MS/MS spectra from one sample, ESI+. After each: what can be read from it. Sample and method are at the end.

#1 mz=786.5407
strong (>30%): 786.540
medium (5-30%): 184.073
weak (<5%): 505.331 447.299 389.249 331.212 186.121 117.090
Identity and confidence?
Best ion formula, uncertain: C44H78NNaO7P+. This ion alone may not settle the call. Estimated probability 0.64. Retention time: 10.1 min.
Peak formulas, by exact mass: 117.090 C6H13O2+ | 447.299 C25H45NaO3P+ | 786.540 C44H78NNaO7P+ precursor

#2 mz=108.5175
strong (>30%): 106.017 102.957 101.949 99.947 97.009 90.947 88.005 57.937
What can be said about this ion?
Reads as inorganic or metal-containing ion. A better scan would help confirm this. Estimated probability 0.77. Retention time: 13.2 min.

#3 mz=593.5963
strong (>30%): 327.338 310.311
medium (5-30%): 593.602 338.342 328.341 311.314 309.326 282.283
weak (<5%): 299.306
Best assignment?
[M+H]+ of C38H76N2O2; probably CCCCCCCCCCCCCCCCCC(=O)NCCNC(=O)CCCCCCCCCCCCCCCCC or a near isomer. Class: Fatty Acyls. Estimated probability 0.75. Retention time: 11.8 min.
Ranked candidates for C38H76N2O2 [M+H]+: CCCCCCCCCCCCCCCCCC(=O)NCCNC(=O)CCCCCCCCCCCCCCCCC, p=0.75 | none of these, p=0.25
Peak formulas, by exact mass: 309.326 C20H41N2+ | 310.311 C20H40NO+ | 327.338 C20H43N2O+ | 338.342 C22H44NO+ | 593.602 C38H77N2O2+ precursor

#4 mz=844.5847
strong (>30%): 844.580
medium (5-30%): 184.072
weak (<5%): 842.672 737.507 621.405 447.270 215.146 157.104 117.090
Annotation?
Best ion formula, uncertain: C49H83NO8P+. Estimated probability 0.63. Retention time: 10.6 min.
Peak formulas, by exact mass: 117.090 C6H13O2+ | 184.072 C9H12O4+• | 447.270 C33H35O+ | 844.580 C49H83NO8P+ precursor

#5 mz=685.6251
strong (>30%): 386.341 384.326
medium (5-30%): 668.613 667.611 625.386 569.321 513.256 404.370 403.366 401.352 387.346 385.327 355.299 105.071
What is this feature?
Best ion formula, uncertain: C44H81N2O3+. Estimated probability 0.59. Retention time: 11.1 min.
Ranked candidates for C44H80N2O3 [M+H]+: CCCCCCCCCCCCCCCCCC(=O)NCc1cccc(CNC(=O)CCCCCCCCCCC(O)CCCCCC)c1, p=0.26 | none of these, p=0.74
Peak formulas, by exact mass: 105.071 C8H9+ | 355.299 C25H39O+ | 384.326 C26H42NO+ | 386.341 C26H44NO+ | 401.352 C26H45N2O+ | 403.366 C26H47N2O+ | 667.611 C44H79N2O2+ (loss of H2O)

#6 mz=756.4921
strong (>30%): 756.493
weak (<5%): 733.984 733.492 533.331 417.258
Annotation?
Best ion formula, uncertain: C44H71NO7P+. A better scan would help confirm this. Retention time: 10.3 min.

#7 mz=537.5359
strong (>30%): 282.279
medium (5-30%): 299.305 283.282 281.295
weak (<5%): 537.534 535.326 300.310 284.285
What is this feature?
[M+H]+ of C34H68N2O2; a weak lead is N-[2-(hexadecanoylamino)ethyl]hexadecanamide, CCCCCCCCCCCCCCCC(=O)NCCNC(=O)CCCCCCCCCCCCCCC or something close to it. Class: Fatty Acyls. Estimated probability 0.68. Retention time: 12.0 min.
Ranked candidates for C34H68N2O2 [M+H]+: N-[2-(hexadecanoylamino)ethyl]hexadecanamide, CCCCCCCCCCCCCCCC(=O)NCCNC(=O)CCCCCCCCCCCCCCC, p=0.68 | none of these, p=0.32
Peak formulas, by exact mass: 281.295 C18H37N2+ | 282.279 C18H36NO+ | 299.305 C18H39N2O+ | 537.534 C34H69N2O2+ precursor

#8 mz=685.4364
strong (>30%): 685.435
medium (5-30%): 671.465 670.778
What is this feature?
Best ion formula, uncertain: C42H63NaO4P+. This ion alone may not settle the call. Retention time: 12.0 min.

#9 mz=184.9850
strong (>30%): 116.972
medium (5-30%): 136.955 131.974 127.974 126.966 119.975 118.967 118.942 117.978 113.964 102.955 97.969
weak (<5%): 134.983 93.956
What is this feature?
Reads as inorganic or metal-containing ion. Estimated probability 0.80. Retention time: 13.2 min.

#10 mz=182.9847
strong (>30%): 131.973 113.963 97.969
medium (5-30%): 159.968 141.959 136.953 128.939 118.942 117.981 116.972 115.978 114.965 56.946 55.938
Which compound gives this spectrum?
Reads as inorganic or metal-containing ion. Estimated probability 0.80. Retention time: 13.4 min.

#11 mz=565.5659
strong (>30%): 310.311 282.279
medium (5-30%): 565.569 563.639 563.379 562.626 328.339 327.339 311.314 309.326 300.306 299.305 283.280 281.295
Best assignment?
[M+H]+ of C36H72N2O2; a weak lead is N-[2-(hexadecanoylamino)ethyl]octadecanamide, CCCCCCCCCCCCCCCCCC(=O)NCCNC(=O)CCCCCCCCCCCCCCC or something close to it. Class: Fatty Acyls. Estimated probability 0.57. Retention time: 13.1 min.
Ranked candidates for C36H72N2O2 [M+H]+: N-[2-(hexadecanoylamino)ethyl]octadecanamide, CCCCCCCCCCCCCCCCCC(=O)NCCNC(=O)CCCCCCCCCCCCCCC, p=0.57 | none of these, p=0.43
Peak formulas, by exact mass: 281.295 C18H37N2+ | 282.279 C18H36NO+ | 299.305 C18H39N2O+ | 309.326 C20H41N2+ | 310.311 C20H40NO+ | 327.339 C20H43N2O+ | 565.569 C36H73N2O2+ precursor

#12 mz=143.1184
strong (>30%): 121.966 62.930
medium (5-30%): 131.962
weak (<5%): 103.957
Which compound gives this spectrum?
Best ion formula, uncertain: C7H15N2O+. Much of the strong signal is not assigned to this ion. Retention time: 13.1 min.

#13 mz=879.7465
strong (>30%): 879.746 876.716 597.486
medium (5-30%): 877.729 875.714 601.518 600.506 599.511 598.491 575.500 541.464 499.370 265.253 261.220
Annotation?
Best ion formula, uncertain: C57H99O6+. Retention time: 10.2 min.

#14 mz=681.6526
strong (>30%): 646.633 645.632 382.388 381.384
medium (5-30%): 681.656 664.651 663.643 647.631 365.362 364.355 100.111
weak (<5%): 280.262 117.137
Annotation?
[M+H]+ of C42H84N2O4; a weak lead is CCCCCCC(O)CCCCCCCCCCC(=O)NCCCCCCNC(=O)CCCCCCCCCCC(O)CCCCCC or something close to it. Class: Fatty Acyls. Estimated probability 0.51. Retention time: 9.7 min.
Ranked candidates for C42H84N2O4 [M+H]+: CCCCCCC(O)CCCCCCCCCCC(=O)NCCCCCCNC(=O)CCCCCCCCCCC(O)CCCCCC, p=0.51 | CCCCCCCCC(O)CCCCCCCCC(=O)NCCCCCCNC(=O)CCCCCCCCC(O)CCCCCCCC, p=0.04 | none of these, p=0.45
Peak formulas, by exact mass: 100.111 C6H14N+ | 280.262 C18H34NO+ | 364.355 C24H46NO+ | 381.384 C24H49N2O+ | 645.632 C42H81N2O2+ (loss of 2 H2O) | 663.643 C42H83N2O3+ (loss of H2O) | 681.656 C42H85N2O4+ precursor

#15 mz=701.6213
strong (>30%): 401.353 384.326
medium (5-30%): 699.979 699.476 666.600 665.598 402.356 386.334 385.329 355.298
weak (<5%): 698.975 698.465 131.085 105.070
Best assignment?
Best ion formula, uncertain: C44H81N2O4+. Class: Fatty Acyls. Estimated probability 0.67. Retention time: 9.6 min.
Ranked candidates for C44H80N2O4 [M+H]+: CCCCCCC(O)CCCCCCCCCCC(=O)NCc1cccc(CNC(=O)CCCCCCCCCCC(O)CCCCCC)c1, p=0.28 | CCCCCCC(O)CCCCCCCCCCC(=O)NCc1ccc(CNC(=O)CCCCCCCCCCC(O)CCCCCC)cc1, p=0.17 | CCCCCCCC(O)CCCCCCCCCC(=O)NCc1cccc(CNC(=O)CCCCCCCCCC(O)CCCCCCC)c1, p=0.03 | none of these, p=0.52
Peak formulas, by exact mass: 105.070 C8H9+ | 131.085 C10H11+ | 355.298 C25H39O+ | 384.326 C26H42NO+ | 401.353 C26H45N2O+ | 665.598 C44H77N2O2+ (loss of 2 H2O)

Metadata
Instrument: maXis
Run type: blank
Method: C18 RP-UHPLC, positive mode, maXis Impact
Data set: GFOP - Food - Plate12 fruit vegetable
Accession: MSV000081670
